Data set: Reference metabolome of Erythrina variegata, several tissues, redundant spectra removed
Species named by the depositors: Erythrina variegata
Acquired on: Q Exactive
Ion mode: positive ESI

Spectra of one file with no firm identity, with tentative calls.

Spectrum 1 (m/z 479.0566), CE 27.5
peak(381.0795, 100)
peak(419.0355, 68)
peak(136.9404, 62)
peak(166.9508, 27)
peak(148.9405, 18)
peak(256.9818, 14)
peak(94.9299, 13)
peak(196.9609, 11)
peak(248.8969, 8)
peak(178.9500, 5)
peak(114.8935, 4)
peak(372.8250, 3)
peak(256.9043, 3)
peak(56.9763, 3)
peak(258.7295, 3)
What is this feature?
Reads as inorganic or metal-containing ion.

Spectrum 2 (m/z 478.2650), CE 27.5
peak(416.2434, 100)
peak(177.1640, 75) = C13H21+
peak(460.2696, 59)
peak(176.1070, 33) = C11H14NO+
peak(95.0861, 33) = C7H11+
peak(195.1748, 32) = C13H23O+
peak(85.0292, 27) = C4H5O2+
peak(121.1015, 27) = C9H13+
peak(176.0710, 27) = C10H10NO2+
peak(205.1100, 26) = C12H15NO2+•
peak(127.0393, 19) = C6H7O3+
peak(97.0289, 18) = C5H5O2+
peak(107.0861, 18) = C8H11+
peak(204.1018, 18) = C12H14NO2+
peak(93.0705, 15) = C7H9+
peak(87.0084, 15) = C3H3O3+
peak(81.0707, 15) = C6H9+
peak(105.0189, 15) = C3H5O4+
peak(109.1017, 12) = C8H13+
peak(81.0342, 12) = C5H5O+
peak(69.0343, 11) = C4H5O+
peak(109.0287, 11) = C6H5O2+
peak(99.0809, 10) = C6H11O+
peak(69.0707, 10) = C5H9+
peak(123.1172, 9) = C9H15+
peak(319.1784, 8)
peak(67.0550, 8) = C5H7+
peak(398.2318, 7)
Annotation?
Composition C22H40NO10+; not identified further.

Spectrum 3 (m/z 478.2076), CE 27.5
peak(478.2073, 100) = precursor
peak(58.0660, 27) = C3H8N+
peak(316.1543, 26) = C18H22NO4+ (loss of C6H10O5)
peak(123.0443, 21) = C7H7O2+
peak(161.0598, 12) = C10H9O2+
peak(143.0493, 10) = C10H7O+
peak(137.0600, 6) = C8H9O2+
peak(271.0964, 6) = C16H15O4+
peak(115.0547, 5) = C9H7+
peak(85.0291, 5) = C4H5O2+
peak(69.0344, 4) = C4H5O+
peak(97.0290, 2) = C5H5O2+
peak(192.1017, 2) = C11H14NO2+
peak(178.0864, 1) = C10H12NO2+
peak(273.1123, 1) = C16H17O4+
peak(253.0866, 1) = C16H13O3+
peak(71.0737, 1)
peak(163.0755, 1) = C10H11O2+
peak(179.0941, 1)
peak(235.0757, 1) = C16H11O2+
peak(87.0445, 1) = C4H7O2+
peak(127.0394, 1) = C6H7O3+
peak(193.1098, 1)
peak(61.0292, 1)
peak(135.0444, 1)
peak(180.1022, 1)
peak(207.0808, 1)
peak(72.0815, 1)
Which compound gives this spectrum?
Tentative composition C24H32NO9+.
Ranked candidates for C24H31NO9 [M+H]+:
- COc1cc2c(cc1OC1OC(CO)C(O)C(O)C1O)C(Cc1ccc(O)c(O)c1)N(C)CC2 (0.14)
- none of these (0.86)

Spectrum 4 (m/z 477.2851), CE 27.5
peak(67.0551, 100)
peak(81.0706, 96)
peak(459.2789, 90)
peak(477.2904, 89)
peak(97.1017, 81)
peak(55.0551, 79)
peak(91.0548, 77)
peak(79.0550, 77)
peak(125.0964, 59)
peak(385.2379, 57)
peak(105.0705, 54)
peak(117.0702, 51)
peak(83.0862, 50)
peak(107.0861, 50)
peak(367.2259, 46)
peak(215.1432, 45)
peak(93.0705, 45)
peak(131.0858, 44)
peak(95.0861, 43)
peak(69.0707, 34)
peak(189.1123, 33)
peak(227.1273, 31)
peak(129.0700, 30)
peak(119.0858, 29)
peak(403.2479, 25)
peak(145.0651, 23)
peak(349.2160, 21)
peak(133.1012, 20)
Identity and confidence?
Small ions: 133.1012 C10H13+, 131.0858 C10H11+, 129.0700 C10H9+, 125.0964 C8H13O+, 119.0858 C9H11+, 117.0702 C9H9+, 107.0861 C8H11+, 105.0705 C8H9+, 97.1017 C7H13+, 95.0861 C7H11+, 93.0705 C7H9+, 91.0548 C7H7+, 83.0862 C6H11+, 81.0706 C6H9+, 79.0550 C6H7+. Possible markers: 91.0548 (benzyl or tropylium).

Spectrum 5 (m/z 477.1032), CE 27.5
peak(301.0706, 100) = C16H13O6+ (loss of C6H8O6)
peak(286.0472, 35) = C15H10O6+•
peak(258.0525, 14) = C14H10O5+•
peak(477.1035, 5) = precursor
peak(302.0743, 1)
Identity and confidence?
[M+H]+ of C22H20O12; a weak lead is Chrysoeriol glucuronide, COc1cc(-c2cc(=O)c3c(O)cc(OC4OC(C(=O)O)C(O)C(O)C4O)cc3o2)ccc1O or something close to it. Class: Flavonoids.
Ranked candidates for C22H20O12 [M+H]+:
- Chrysoeriol glucuronide, COc1cc(-c2cc(=O)c3c(O)cc(OC4OC(C(=O)O)C(O)C(O)C4O)cc3o2)ccc1O (0.26)
- Diosmetin 7-glucuronide, COc1ccc(-c2cc(=O)c3c(O)cc(OC4OC(C(=O)O)C(O)C(O)C4O)cc3o2)cc1O (0.17)
- none of these (0.57)

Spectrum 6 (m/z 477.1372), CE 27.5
peak(477.1368, 100) = precursor
peak(433.1472, 32) = C20H26NaO9+ (loss of CO2)
peak(355.1000, 18) = C14H20NaO9+ (loss of C7H6O2)
peak(229.1800, 16)
peak(211.1693, 13) = C13H23O2+
peak(311.1098, 7) = C13H20NaO7+ (loss of C8H6O4)
peak(229.0847, 6) = C12H14NaO3+
peak(109.1016, 5) = C8H13+
peak(85.0291, 5) = C4H5O2+
peak(127.0391, 5) = C6H7O3+
peak(83.0499, 4) = C5H7O+
peak(391.1370, 4) = C18H24NaO8+ (loss of C3H2O3)
peak(69.0343, 4) = C4H5O+
peak(81.0707, 4) = C6H9+
peak(169.1223, 4) = C10H17O2+
peak(55.0551, 4) = C4H7+
peak(193.1586, 4) = C13H21O+
peak(109.0289, 3) = C6H5O2+
peak(95.0860, 3) = C7H11+
peak(107.0860, 3) = C8H11+
peak(133.1008, 3) = C10H13+
peak(69.0707, 3) = C5H9+
peak(81.0342, 3) = C5H5O+
peak(97.0289, 3) = C5H5O2+
peak(83.0861, 3) = C6H11+
peak(175.1483, 3) = C13H19+
peak(67.0549, 3) = C5H7+
peak(119.0857, 3) = C9H11+
Best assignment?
Tentative composition C21H26NaO11+.

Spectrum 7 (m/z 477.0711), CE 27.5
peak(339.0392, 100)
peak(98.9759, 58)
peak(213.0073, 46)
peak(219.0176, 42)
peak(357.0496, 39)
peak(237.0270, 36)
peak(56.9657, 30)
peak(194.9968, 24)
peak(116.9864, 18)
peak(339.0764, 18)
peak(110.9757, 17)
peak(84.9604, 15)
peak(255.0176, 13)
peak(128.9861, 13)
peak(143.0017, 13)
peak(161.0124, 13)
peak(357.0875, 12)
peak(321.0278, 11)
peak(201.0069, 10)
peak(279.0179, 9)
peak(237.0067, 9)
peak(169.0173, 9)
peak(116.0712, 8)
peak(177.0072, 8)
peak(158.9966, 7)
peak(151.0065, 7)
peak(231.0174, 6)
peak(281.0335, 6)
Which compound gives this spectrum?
Reads as metal adduct ion.

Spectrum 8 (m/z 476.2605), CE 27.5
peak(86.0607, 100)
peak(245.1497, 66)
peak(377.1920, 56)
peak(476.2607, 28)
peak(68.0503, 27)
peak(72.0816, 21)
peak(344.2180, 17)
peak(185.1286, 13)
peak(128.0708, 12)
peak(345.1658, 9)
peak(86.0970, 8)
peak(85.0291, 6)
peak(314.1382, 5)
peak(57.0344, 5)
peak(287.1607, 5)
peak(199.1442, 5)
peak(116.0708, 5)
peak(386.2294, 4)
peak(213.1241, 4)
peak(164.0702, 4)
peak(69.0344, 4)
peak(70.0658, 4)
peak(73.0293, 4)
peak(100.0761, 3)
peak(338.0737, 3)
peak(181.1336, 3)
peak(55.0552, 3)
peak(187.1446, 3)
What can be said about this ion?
Losses from the precursor: C5H8O4 to 344.2180. Small ions: 128.0708 C6H10NO2+, 86.0970 C5H12N+, 86.0607 C4H8NO+, 85.0291 C4H5O2+.

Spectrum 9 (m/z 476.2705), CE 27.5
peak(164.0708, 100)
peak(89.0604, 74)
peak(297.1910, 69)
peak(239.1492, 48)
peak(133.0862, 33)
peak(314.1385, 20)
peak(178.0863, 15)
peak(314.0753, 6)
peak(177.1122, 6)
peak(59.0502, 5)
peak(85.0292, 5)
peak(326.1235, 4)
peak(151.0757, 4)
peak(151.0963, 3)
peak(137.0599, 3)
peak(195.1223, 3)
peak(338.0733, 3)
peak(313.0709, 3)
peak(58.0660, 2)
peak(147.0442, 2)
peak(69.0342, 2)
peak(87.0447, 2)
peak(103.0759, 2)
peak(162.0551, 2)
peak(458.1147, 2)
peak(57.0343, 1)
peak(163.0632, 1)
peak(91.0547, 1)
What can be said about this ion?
Tentative formulas, best first: C19H42NO12+ (score 0.38, explains 75%). Small ions: 133.0862 C6H13O3+, 89.0604 C4H9O2+. Possible markers: 133.0862 (polyethylene glycol unit), 89.0604 (polyethylene glycol unit).

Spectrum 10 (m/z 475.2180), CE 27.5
peak(209.1537, 100) = C13H21O2+
peak(227.1644, 61) = C13H23O3+
peak(133.1014, 48) = C10H13+
peak(109.0652, 43) = C7H9O+
peak(191.1431, 41) = C13H19O+
peak(85.0291, 40) = C4H5O2+
peak(147.1169, 31) = C11H15+
peak(173.1328, 26) = C13H17+
peak(97.0654, 26) = C6H9O+
peak(127.0393, 22) = C6H7O3+
peak(105.0188, 21) = C3H5O4+
peak(121.1017, 21) = C9H13+
peak(153.0913, 20) = C9H13O2+
peak(87.0083, 19) = C3H3O3+
peak(105.0704, 18) = C8H9+
peak(69.0343, 18) = C4H5O+
peak(95.0497, 16) = C6H7O+
peak(107.0860, 15) = C8H11+
peak(109.1017, 15) = C8H13+
peak(337.0704, 14)
peak(81.0707, 13) = C6H9+
peak(119.0858, 12) = C9H11+
peak(207.0660, 11) = C11H11O4+
peak(131.0857, 11) = C10H11+
peak(97.0289, 11) = C5H5O2+
peak(109.0290, 10) = C6H5O2+
peak(325.0717, 10)
peak(165.1275, 10) = C11H17O+
What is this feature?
Likely formula C22H34O11 ([M+H]+, ion C22H35O11+).

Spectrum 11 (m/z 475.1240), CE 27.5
peak(313.0706, 100) = C17H13O6+ (loss of C6H10O5)
peak(379.0813, 99) = C21H15O7+ (loss of C2H8O4)
peak(283.0602, 80) = C16H11O5+ (loss of C7H12O6)
peak(337.0706, 51) = C19H13O6+ (loss of C4H10O5)
peak(439.1028, 35) = C23H19O9+ (loss of 2 H2O)
peak(309.0755, 34) = C18H13O5+ (loss of C5H10O6)
peak(323.0912, 33) = C19H15O5+ (loss of C4H8O6)
peak(295.0603, 26) = C17H11O5+ (loss of C6H12O6)
peak(457.1132, 25) = C23H21O10+ (loss of H2O)
peak(475.1237, 17) = precursor
peak(361.0707, 16) = C21H13O6+ (loss of C2H10O5)
peak(165.0183, 14) = C8H5O4+
peak(284.0678, 14) = C16H12O5+•
peak(267.0654, 14) = C16H11O4+
peak(333.0761, 13) = C20H13O5+ (loss of C3H10O6)
peak(281.0807, 12) = C17H13O4+ (loss of C6H10O7)
peak(121.0287, 11) = C7H5O2+
peak(271.0602, 11) = C15H11O5+
peak(305.0805, 9) = C19H13O4+ (loss of C4H10O7)
peak(308.0678, 8)
peak(295.0962, 8) = C18H15O4+ (loss of C5H8O7)
peak(85.0290, 7) = C4H5O2+
peak(351.0863, 7) = C20H15O6+ (loss of C3H8O5)
peak(297.0757, 7) = C17H13O5+ (loss of C6H10O6)
peak(163.0393, 6) = C9H7O3+
peak(307.0602, 6) = C18H11O5+ (loss of C5H12O6)
peak(270.0522, 5)
peak(119.0493, 5) = C8H7O+
Best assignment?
[M+H]+ of C23H22O11; a weak lead is CC(=O)OCC1OC(c2c(O)cc(O)c3c(=O)cc(-c4ccc(O)cc4)oc23)C(O)C(O)C1O or something close to it.
Ranked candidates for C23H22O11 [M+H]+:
- CC(=O)OCC1OC(c2c(O)cc(O)c3c(=O)cc(-c4ccc(O)cc4)oc23)C(O)C(O)C1O (0.13)
- none of these (0.87)

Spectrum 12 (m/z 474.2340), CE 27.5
peak(135.0806, 100) = C9H11O+
peak(191.1431, 78) = C13H19O+
peak(107.0860, 14) = C8H11+
peak(91.0548, 5) = C7H7+
peak(79.0549, 5) = C6H7+
peak(95.0498, 5) = C6H7O+
peak(173.1327, 5) = C13H17+
peak(95.0861, 5) = C7H11+
peak(117.0702, 4) = C9H9+
peak(105.0704, 4)
peak(109.0653, 3)
peak(131.0858, 3)
peak(93.0705, 2)
peak(133.1014, 2)
peak(55.0188, 2)
peak(109.1014, 2)
peak(69.0343, 2)
peak(149.0960, 2)
peak(115.0543, 1)
peak(67.0551, 1)
peak(209.1536, 1)
peak(81.0707, 1)
peak(137.0599, 1)
Annotation?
Tentative composition C22H36NO10+. This spectrum alone may not be enough to confirm it.
Ranked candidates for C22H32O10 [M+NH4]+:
- CC1=CC(=O)CC(C)(C)C1C=CC(C)OC1OC(COC(=O)CC(=O)O)C(O)C(O)C1O (in silico) (0.10)
- none of these (0.90)

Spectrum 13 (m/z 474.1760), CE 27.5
peak(312.1232, 100) = C18H18NO4+ (loss of C6H10O5)
peak(188.0708, 24) = C11H10NO2+
peak(474.1760, 15) = precursor
peak(156.0445, 12) = C10H6NO+
peak(297.0997, 12) = C17H15NO4+•
peak(296.0919, 9) = C17H14NO4+ (loss of C7H14O5)
peak(268.0959, 5)
peak(128.0497, 5) = C9H6N+
peak(313.1271, 2)
peak(70.0661, 1)
peak(85.0295, 1)
peak(222.1113, 1)
peak(394.1469, 1)
peak(72.0817, 1)
peak(158.0609, 1)
peak(208.0958, 1)
peak(240.1222, 1)
peak(282.0766, 1)
Best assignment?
Likely formula C24H27NO9 ([M+H]+, ion C24H28NO9+).

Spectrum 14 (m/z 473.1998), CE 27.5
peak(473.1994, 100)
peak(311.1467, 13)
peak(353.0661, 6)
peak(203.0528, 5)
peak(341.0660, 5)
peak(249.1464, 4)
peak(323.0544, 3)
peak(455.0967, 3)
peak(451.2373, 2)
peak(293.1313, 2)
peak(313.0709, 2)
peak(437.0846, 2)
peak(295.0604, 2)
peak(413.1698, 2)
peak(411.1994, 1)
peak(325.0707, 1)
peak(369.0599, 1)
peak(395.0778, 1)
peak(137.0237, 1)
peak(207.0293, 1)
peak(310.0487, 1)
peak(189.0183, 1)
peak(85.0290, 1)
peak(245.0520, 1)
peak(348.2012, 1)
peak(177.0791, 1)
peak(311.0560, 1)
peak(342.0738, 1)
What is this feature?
Tentative composition C20H34NaO11+.

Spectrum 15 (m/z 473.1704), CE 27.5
peak(344.1276, 100) = C14H22N3O5S+ (loss of C5H7NO3)
peak(126.0552, 68) = C6H8NO2+
peak(144.0656, 47) = C6H10NO3+
peak(193.0319, 39) = C10H9O2S+
peak(84.0451, 23) = C4H6NO+
peak(473.1704, 19) = precursor
peak(455.1596, 16) = C19H27N4O7S+ (loss of H2O)
peak(155.0162, 16) = C7H7O2S+
peak(55.0188, 11) = C3H3O+
peak(129.0661, 11) = C5H9N2O2+
peak(181.0608, 10) = C8H9N2O3+
peak(175.0214, 10) = C10H7OS+
peak(327.1006, 9) = C14H19N2O5S+ (loss of C5H10N2O3)
peak(147.0265, 8) = C9H7S+
peak(384.1225, 8) = C16H22N3O6S+ (loss of C3H7NO2)
peak(153.0658, 6) = C7H9N2O2+
peak(199.0712, 6) = C8H11N2O4+
peak(83.0611, 5) = C4H7N2+
peak(72.0453, 4) = C3H6NO+
peak(167.0159, 4) = C8H7O2S+
peak(210.0576, 4)
peak(184.0433, 4)
peak(169.0320, 4)
peak(90.0556, 3)
peak(310.0742, 3)
peak(159.0764, 3)
peak(309.0909, 3)
peak(109.0765, 3)
Annotation?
Tentative composition C19H29N4O8S+.

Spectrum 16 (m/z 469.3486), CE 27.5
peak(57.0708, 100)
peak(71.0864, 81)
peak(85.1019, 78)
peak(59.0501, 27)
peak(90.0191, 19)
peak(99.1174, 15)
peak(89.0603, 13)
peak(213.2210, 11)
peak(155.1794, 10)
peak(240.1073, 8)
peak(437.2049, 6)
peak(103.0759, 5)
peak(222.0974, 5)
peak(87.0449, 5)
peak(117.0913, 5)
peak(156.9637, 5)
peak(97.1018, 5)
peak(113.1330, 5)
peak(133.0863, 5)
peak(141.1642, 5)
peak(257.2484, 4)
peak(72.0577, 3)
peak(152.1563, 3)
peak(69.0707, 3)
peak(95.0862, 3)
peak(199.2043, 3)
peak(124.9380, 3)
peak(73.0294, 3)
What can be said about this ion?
Small ions: 155.1794 C11H23+, 103.0759 C5H11O2+, 99.1174 C7H15+, 89.0603 C4H9O2+, 85.1019 C6H13+.

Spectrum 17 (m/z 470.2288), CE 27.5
peak(394.2128, 100) = C23H28N3O3+ (loss of C2H4O3)
peak(137.0598, 60) = C8H9O2+
peak(470.2316, 47) = precursor
peak(438.2025, 45) = C24H28N3O5+ (loss of CH4O)
peak(130.0653, 45) = C9H8N+
peak(235.1230, 34) = C16H15N2+
peak(223.1231, 24) = C15H15N2+
peak(206.0974, 23) = C15H12N+
peak(107.0496, 21) = C7H7O+
peak(306.1241, 19) = C18H16N3O2+ (loss of C7H16O4)
peak(221.1072, 18) = C15H13N2+
peak(307.1075, 17) = C18H15N2O3+ (loss of C7H17NO3)
peak(374.1865, 16) = C23H24N3O2+ (loss of C2H8O4)
peak(106.0655, 14) = C7H8N+
peak(348.2070, 14) = C22H26N3O+ (loss of C3H6O5)
peak(263.1179, 12) = C17H15N2O+
peak(86.0970, 10) = C5H12N+
peak(265.1551, 9) = C14H21N2O3+
peak(220.0996, 9)
peak(233.1072, 8) = C16H13N2+
peak(70.0659, 8) = C4H8N+
peak(261.1027, 7) = C17H13N2O+
peak(402.1822, 7) = C24H24N3O3+ (loss of CH8O3)
peak(222.1160, 7)
peak(219.0913, 6) = C15H11N2+
peak(118.0653, 5) = C8H8N+
peak(273.1133, 5) = C16H17O4+ (loss of C9H15N3O2)
peak(279.1133, 5) = C17H15N2O2+ (loss of C8H17NO4)
Which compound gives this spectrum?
Likely formula C25H31N3O6 ([M+H]+, ion C25H32N3O6+).

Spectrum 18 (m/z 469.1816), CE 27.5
peak(191.0817, 100) = C10H11N2O2+
peak(325.1395, 31) = C15H21N2O6+ (loss of C6H8O4)
peak(307.1291, 30) = C15H19N2O5+ (loss of C6H10O5)
peak(81.0343, 22) = C5H5O+
peak(175.0868, 12) = C10H11N2O+
peak(433.1601, 11) = C21H25N2O8+ (loss of 2 H2O)
peak(69.0344, 11) = C4H5O+
peak(99.0446, 11) = C5H7O2+
peak(451.1710, 11) = C21H27N2O9+ (loss of H2O)
peak(109.0289, 10) = C6H5O2+
peak(415.1504, 10) = C21H23N2O7+ (loss of 3 H2O)
peak(331.1287, 9) = C17H19N2O5+ (loss of C4H10O5)
peak(173.0712, 9) = C10H9N2O+
peak(147.0918, 8) = C9H11N2+
peak(289.1187, 7) = C15H17N2O4+ (loss of C6H12O6)
peak(349.1396, 7) = C17H21N2O6+ (loss of C4H8O4)
peak(53.0395, 6) = C4H5+
peak(254.1468, 6)
peak(71.0500, 5) = C4H7O+
peak(236.1368, 4)
peak(83.0499, 4) = C5H7O+
peak(145.0764, 4) = C9H9N2+
peak(397.1402, 4)
peak(121.0652, 3)
peak(253.1437, 3)
peak(389.1691, 3)
peak(81.0705, 3)
peak(117.0550, 3)
What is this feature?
Tentative composition C21H29N2O10+.

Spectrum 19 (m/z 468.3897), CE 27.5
peak(57.0708, 100) = C4H9+
peak(71.0863, 71) = C5H11+
peak(85.1019, 63) = C6H13+
peak(133.0861, 53)
peak(89.0604, 46)
peak(239.1490, 27) = C10H23O6+
peak(451.3637, 15) = C24H51O7+ (loss of NH3)
peak(59.0501, 12) = C3H7O+
peak(99.1172, 12) = C7H15+
peak(177.1123, 12)
peak(155.1796, 10) = C11H23+
peak(213.2214, 9) = C14H29O+
peak(221.1381, 8)
peak(279.1815, 7)
peak(103.0759, 6) = C5H11O2+
peak(257.2473, 5) = C16H33O2+
peak(297.1896, 5)
peak(113.1329, 4) = C8H17+
peak(283.1732, 2)
peak(83.0861, 2)
peak(55.0550, 2)
peak(87.0448, 2)
peak(195.1228, 2)
peak(175.0966, 2)
peak(314.2773, 2)
peak(69.0706, 1)
peak(141.1639, 1)
What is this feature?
[M+NH4]+ of C24H50O7; a weak lead is Hexaethylene glycol monododecyl ether, CCCCCCCCCCCCOCCOCCOCCOCCOCCOCCO or something close to it. Class: Organooxygen compounds.
Ranked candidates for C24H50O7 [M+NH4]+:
- Hexaethylene glycol monododecyl ether, CCCCCCCCCCCCOCCOCCOCCOCCOCCOCCO (0.55)
- none of these (0.45)
